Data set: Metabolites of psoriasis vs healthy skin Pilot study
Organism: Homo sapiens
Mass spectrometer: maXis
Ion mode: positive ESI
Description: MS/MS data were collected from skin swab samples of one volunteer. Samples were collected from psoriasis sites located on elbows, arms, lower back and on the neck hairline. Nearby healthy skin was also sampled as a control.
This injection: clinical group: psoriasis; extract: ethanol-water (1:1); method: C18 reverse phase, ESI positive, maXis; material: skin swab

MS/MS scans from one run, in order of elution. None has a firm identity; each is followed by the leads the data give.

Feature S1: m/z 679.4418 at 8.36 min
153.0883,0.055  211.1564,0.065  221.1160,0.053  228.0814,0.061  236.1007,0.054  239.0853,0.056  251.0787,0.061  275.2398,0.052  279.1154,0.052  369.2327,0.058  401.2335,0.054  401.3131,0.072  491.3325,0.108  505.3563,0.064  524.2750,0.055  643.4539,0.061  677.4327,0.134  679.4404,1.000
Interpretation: Tentative composition C36H64NaO10+. This ion alone may not settle the call.

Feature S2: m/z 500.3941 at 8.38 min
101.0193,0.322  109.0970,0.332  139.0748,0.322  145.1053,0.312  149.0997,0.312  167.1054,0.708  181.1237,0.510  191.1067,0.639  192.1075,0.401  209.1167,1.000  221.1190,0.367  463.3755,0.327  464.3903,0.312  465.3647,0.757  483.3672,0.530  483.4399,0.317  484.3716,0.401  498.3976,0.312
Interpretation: Mass differences fit NH3 to 483.3672. No confident formula. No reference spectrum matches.

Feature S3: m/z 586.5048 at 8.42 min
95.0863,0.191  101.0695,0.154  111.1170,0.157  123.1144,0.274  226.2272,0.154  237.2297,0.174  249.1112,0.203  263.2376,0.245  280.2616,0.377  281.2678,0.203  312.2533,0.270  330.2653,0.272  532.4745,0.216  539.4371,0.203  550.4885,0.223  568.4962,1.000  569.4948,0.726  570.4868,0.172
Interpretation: Tentative composition C34H68NO6+.

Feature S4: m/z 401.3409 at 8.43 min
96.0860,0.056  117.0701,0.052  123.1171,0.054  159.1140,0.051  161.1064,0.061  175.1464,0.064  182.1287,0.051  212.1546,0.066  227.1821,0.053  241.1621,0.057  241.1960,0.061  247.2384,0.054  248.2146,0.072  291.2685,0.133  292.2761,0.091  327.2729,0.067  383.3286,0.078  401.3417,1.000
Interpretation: Tentative composition C27H45O2+.

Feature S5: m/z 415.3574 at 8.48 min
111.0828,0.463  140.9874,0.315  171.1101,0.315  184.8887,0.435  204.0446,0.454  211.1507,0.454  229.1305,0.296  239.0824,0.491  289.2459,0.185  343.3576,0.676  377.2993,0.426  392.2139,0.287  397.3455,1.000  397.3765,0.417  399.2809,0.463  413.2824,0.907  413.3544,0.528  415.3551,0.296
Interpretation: Tentative composition C28H47O2+. Much of the strong signal is not assigned to this ion.

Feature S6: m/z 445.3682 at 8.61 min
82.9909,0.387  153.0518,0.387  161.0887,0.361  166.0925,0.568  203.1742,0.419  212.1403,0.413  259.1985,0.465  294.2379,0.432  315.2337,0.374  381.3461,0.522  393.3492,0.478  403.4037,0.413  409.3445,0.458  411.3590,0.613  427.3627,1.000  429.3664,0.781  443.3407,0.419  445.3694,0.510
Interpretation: Tentative composition C29H49O3+. Much of the strong signal is not assigned to this ion.

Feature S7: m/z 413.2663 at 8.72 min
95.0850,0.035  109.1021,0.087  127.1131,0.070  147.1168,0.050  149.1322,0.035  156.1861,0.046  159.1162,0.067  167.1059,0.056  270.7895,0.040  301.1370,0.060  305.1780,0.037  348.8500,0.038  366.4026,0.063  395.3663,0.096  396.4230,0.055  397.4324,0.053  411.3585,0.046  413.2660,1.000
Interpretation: Tentative composition C24H38NaO4+.

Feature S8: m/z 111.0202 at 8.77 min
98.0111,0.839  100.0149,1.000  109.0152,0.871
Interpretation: Tentative composition C2H8O3P+. This scan alone may not settle the call. Much of the strong signal is not assigned to this ion.

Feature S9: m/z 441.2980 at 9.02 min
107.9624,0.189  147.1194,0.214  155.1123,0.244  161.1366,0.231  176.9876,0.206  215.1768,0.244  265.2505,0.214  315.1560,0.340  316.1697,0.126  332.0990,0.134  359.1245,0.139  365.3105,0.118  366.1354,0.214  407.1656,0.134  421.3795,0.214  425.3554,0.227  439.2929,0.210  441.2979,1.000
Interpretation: Tentative composition C26H42NaO4+.

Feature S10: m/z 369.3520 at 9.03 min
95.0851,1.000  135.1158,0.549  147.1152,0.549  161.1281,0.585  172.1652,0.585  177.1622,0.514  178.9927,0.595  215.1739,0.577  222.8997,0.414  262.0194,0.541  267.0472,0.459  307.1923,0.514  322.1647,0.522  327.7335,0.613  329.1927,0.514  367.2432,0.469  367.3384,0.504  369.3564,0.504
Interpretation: Small ions: 95.0851 C7H11+. No confident formula. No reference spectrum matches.

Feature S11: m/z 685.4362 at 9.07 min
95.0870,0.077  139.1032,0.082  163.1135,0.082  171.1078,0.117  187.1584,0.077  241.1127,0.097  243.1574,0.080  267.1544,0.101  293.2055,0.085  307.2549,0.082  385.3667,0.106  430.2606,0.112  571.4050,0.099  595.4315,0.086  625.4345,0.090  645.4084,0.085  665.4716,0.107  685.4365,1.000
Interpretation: The ion is C42H63NaO4P+. This ion alone may not settle the call.

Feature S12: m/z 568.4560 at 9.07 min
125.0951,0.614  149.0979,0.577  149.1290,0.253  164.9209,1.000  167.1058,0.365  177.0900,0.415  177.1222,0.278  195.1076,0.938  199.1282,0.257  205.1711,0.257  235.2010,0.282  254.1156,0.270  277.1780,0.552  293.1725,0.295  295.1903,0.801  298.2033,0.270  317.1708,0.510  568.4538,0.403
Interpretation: No confident formula. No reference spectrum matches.

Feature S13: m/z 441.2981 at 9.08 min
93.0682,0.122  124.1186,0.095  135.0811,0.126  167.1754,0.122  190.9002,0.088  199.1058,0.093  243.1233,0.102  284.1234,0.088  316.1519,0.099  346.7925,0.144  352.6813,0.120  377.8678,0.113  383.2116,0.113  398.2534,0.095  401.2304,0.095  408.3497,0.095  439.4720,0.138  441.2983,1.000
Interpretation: The ion is C26H42NaO4+. This ion alone may not settle the call.

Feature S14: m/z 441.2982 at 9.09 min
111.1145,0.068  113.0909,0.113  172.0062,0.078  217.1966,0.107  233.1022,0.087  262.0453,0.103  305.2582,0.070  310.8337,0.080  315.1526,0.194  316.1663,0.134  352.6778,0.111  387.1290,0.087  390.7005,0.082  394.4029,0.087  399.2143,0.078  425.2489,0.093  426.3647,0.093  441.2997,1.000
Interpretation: The ion is C26H42NaO4+. This ion alone may not settle the call.

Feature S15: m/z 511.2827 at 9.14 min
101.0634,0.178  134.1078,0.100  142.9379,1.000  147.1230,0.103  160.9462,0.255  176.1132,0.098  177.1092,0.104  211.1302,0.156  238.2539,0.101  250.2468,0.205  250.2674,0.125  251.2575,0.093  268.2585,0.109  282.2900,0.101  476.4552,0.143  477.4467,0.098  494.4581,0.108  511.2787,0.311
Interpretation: No confident formula. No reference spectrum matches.
